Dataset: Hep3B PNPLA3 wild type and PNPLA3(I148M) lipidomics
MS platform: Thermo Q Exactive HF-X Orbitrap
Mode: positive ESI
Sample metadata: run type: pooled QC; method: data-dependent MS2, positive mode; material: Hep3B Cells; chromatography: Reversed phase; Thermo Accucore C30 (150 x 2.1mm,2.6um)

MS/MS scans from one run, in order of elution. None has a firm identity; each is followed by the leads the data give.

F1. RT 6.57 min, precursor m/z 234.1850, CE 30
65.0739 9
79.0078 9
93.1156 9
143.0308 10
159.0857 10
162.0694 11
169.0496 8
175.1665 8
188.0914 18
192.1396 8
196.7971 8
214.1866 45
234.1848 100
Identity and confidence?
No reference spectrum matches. No confident formula. The spectrum may be mixed.

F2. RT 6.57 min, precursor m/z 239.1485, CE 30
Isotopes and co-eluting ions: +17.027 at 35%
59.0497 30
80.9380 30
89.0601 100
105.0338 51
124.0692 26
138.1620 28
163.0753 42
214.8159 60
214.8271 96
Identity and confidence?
Ion formula probably C10H23O6+. The call may need more than this one scan. Some main peaks are unassigned, so the spectrum may be mixed.

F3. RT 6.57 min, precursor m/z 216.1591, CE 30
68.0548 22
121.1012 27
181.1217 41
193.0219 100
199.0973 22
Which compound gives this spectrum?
Ion formula probably C11H22NO3+. The spectrum may be mixed.

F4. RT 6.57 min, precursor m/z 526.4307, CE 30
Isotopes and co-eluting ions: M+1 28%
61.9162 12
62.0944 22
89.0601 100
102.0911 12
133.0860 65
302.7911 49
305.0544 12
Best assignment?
Ion formula probably C27H60NO8+. (p = 0.55)

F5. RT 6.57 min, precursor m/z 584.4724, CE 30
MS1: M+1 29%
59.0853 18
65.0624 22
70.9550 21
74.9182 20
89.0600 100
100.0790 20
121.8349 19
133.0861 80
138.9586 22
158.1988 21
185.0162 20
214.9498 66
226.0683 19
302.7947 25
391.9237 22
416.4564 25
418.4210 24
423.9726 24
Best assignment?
C30H66NO9+; most likely C30H62O9 as [M+NH4]+. No structure assigned.

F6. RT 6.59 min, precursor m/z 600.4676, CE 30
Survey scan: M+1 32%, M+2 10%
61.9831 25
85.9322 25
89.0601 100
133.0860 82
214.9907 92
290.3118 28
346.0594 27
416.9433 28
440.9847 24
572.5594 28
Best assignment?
[M+NH4]+ of C30H62O10; a weak lead is Polidocanol, CCCCCCCCCCCCOCCOCCOCCOCCOCCOCCOCCOCCOCCO or something close to it.

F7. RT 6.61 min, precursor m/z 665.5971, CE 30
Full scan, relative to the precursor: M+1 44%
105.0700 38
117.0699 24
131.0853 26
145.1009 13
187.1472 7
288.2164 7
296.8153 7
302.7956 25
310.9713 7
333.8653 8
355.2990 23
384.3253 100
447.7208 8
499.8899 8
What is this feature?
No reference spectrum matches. No confident formula.

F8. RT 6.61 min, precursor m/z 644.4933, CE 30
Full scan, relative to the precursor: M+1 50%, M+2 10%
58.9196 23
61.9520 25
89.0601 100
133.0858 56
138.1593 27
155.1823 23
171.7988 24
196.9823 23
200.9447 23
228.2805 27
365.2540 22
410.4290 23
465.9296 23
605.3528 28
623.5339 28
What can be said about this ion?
C32H70NO11+; most likely C32H66O11 as [M+NH4]+. No structure assigned. Some main peaks are unassigned, so the spectrum may be mixed.
